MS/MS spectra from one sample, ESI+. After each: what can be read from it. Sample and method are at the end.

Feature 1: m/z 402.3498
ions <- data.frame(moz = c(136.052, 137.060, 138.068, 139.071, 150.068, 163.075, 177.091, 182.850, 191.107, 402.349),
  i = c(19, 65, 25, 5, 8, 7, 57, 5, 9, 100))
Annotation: Low-mass fragments fit 137.060 C8H9O2+. Candidate ion formulas, none certain: C23H49NO2P+ 0.17. Eluted at 8.1 min.

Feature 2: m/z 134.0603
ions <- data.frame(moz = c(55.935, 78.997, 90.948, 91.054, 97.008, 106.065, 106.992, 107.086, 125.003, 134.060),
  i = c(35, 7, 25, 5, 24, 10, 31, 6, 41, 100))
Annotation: The ion is C8H8NO+. This scan alone may not settle the call. Some main peaks are unassigned, so the spectrum may be mixed. Eluted at 9.0 min.

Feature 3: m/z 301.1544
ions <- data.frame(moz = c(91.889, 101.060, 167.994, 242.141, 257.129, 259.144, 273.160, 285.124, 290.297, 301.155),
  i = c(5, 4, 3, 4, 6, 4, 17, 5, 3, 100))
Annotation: C17H21N2O3+; most likely C17H20N2O3 as [M+H]+. No structure assigned. This scan alone may not settle the call. Eluted at 7.5 min.
Peaks: 301.155 C17H21N2O3+ (precursor) | 285.124 C16H17N2O3+ (loss of CH4) | 273.160 C16H21N2O2+ (loss of CO) | 259.144 C15H19N2O2+ (loss of C2H2O) | 257.129 C15H17N2O2+ (loss of C2H4O) | 242.141 C15H18N2O+• | 101.060 C5H9O2+

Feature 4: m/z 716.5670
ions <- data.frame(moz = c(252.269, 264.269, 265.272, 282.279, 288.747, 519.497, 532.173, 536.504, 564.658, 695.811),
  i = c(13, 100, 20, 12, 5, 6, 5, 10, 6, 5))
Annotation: Tentatively the lipid HexCer 34:1;O3 (C40H77NO9, [M+H]+). Eluted at 8.0 min.
Peaks: 536.504 C34H66NO3+ | 282.279 C18H36NO+ | 264.269 C18H34N+ | 252.269 C17H34N+

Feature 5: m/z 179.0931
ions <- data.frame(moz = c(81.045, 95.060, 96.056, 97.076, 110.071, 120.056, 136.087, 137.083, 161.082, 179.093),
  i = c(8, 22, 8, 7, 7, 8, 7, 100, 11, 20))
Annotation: The ion is C8H11N4O+. This scan alone may not settle the call. Eluted at 7.7 min.
Peaks: 179.093 C8H11N4O+ (precursor) | 161.082 C8H9N4+ (loss of H2O) | 137.083 C6H9N4+ (loss of C2H2O) | 136.087 C7H10N3+ (loss of HNCO) | 120.056 C6H6N3+ (loss of C2H5NO) | 110.071 C5H8N3+ (loss of C3H3NO) | 97.076 C5H9N2+ (loss of C3H2N2O) | 96.056 C4H6N3+ (loss of C4H5NO) | 95.060 C5H7N2+ (loss of C3H4N2O) | 81.045 C4H5N2+ (loss of C4H6N2O)

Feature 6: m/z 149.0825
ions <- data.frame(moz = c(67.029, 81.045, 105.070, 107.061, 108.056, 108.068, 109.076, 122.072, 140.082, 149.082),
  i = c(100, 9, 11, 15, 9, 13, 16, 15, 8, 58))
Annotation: C7H9N4+; most likely C7H8N4 as [M+H]+. No structure assigned. Eluted at 8.3 min.
Ranked candidates for C7H8N4 [M+H]+: (2,6-dimethylpyrimidin-4-yl)cyanamide, Cc1cc(NC#N)nc(C)n1: 0.22 | (4,6-Dimethylpyrimidin-2-yl)cyanamide, Cc1cc(C)nc(NC#N)n1: 0.14 | 5,7-dimethyl-[1,2,4]triazolo[1,5-a]pyrimidine, Cc1cc(C)n2ncnc2n1: 0.10 | other: 0.54
Peaks: 149.082 C7H9N4+ (precursor) | 122.072 C6H8N3+ (loss of HCN) | 109.076 C6H9N2+ (loss of CN2) | 108.068 C6H8N2+• | 108.056 C5H6N3+ (loss of C2H3N) | 107.061 C6H7N2+ (loss of CH2N2) | 81.045 C4H5N2+ (loss of C3H4N2) | 67.029 C3H3N2+ (loss of C4H6N2)

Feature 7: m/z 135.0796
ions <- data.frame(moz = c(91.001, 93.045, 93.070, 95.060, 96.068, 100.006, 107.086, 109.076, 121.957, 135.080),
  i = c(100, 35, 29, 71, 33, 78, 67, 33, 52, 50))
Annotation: Losses from the precursor: CO to 107.086, C2H2O to 93.070. Low-mass fragments fit 107.086 C8H11+, 95.060 C5H7N2+, 93.070 C7H9+, 93.045 C5H5N2+. Eluted at 8.3 min.

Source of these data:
Sample origin: Homo sapiens
Instrument: Q Exactive
Preparation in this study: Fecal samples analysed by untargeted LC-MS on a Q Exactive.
Clinical group: inflammatory bowel disease
Material: feces
Data set: IBD Stool Samples Metabolomics
